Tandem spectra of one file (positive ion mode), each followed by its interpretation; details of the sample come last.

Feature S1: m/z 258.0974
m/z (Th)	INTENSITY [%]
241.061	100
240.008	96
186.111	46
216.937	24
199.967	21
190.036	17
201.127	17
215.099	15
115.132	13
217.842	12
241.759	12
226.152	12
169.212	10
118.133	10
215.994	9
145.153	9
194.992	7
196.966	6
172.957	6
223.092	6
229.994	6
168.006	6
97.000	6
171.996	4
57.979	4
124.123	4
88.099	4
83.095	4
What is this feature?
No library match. Formula: undetermined. Losses from the precursor: C5H8 to 190.036. RT 1.2 min.

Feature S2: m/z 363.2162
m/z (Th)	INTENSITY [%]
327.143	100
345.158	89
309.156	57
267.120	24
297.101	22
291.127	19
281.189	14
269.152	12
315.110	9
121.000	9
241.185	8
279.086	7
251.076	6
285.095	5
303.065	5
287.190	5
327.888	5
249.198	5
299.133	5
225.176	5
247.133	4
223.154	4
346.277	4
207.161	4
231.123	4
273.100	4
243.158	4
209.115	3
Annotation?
The ion is C21H31O5+. This scan alone may not settle the call. Some main peaks are unassigned, so the spectrum may be mixed. RT 3.0 min.

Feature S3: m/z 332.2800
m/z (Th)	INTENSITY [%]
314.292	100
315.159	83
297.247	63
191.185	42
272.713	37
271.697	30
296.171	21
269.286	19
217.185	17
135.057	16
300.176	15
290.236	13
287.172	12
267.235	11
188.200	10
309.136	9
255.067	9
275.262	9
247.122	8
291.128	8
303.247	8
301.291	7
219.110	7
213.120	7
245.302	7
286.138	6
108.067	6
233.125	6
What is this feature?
Best ion formula, uncertain: C18H38NO4+. This scan alone may not settle the call. Some main peaks are unassigned, so the spectrum may be mixed. RT 5.1 min.

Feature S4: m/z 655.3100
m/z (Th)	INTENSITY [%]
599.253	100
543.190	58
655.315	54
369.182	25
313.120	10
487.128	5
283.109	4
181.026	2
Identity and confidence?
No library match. Ranked ion formulas (unconfirmed): C36H47O11+, score 0.21. RT 5.4 min.

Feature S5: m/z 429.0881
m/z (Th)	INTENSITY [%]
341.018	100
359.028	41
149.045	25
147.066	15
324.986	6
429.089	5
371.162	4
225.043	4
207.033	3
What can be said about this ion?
Likely siloxane background ion. (p = 0.95). RT 7.6 min.

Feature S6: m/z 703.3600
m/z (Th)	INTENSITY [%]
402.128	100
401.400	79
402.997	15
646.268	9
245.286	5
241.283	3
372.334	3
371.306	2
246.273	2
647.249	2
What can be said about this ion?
Best ion formula, uncertain: C35H59O10P2+. The selected precursor is its M+2 isotope peak. RT 8.4 min.

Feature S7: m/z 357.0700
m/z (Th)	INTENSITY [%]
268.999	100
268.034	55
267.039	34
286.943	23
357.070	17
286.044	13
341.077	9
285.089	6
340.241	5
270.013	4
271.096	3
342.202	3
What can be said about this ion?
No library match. Ranked ion formulas (unconfirmed): C13H19NaO8P+, score 0.09. RT 8.7 min.

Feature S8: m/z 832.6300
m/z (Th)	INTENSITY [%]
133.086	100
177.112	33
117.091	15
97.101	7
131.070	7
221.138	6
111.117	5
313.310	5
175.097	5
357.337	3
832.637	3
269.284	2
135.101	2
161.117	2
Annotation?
Tentatively CCCCCCCCCCCCCCCCOCCOCCOCCOCCOCCOCCOCCOCCOCCOCCOCCOCCOCCO or a related isomer (C42H86O14, [M+NH4]+). (p = 0.56). RT 9.5 min.
Assigned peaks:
  832.637 = precursor
  313.310 = C20H41O2+
  221.138 = C10H21O5+
  177.112 = C8H17O4+
  175.097 = C8H15O4+
  133.086 = C6H13O3+
  131.070 = C6H11O3+
  117.091 = C6H13O2+
  111.117 = C8H15+
  97.101 = C7H13+
Possible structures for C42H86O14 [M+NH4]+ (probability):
  CCCCCCCCCCCCCCCCOCCOCCOCCOCCOCCOCCOCCOCCOCCOCCOCCOCCOCCO (0.56)
  other (0.44)

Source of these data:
Organism: Homo sapiens
Instrument: LTQ Velos ETD
Run details: clinical group: reference population (no known metabolic disease); material: cerebrospinal fluid; method: lipidomics LC-MS/MS positive mode
Data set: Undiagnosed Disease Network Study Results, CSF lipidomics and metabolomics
Keywords: metabolomics, lipidomics, rare disease, undiagnosed diseases, cerebrospinal fluid
